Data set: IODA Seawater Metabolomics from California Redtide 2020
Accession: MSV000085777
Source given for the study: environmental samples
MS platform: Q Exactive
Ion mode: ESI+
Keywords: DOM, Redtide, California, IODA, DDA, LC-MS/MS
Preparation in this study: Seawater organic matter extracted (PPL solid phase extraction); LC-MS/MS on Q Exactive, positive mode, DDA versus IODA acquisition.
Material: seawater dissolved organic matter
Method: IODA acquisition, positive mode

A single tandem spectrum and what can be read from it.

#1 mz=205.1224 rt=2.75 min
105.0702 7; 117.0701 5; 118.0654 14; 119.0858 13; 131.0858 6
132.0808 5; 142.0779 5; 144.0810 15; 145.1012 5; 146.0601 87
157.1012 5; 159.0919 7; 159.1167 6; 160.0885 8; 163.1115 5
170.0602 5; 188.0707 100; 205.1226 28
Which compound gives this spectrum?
The ion is C13H17O2+. May be an in-source fragment. Some main peaks are unassigned, so the spectrum may be mixed.
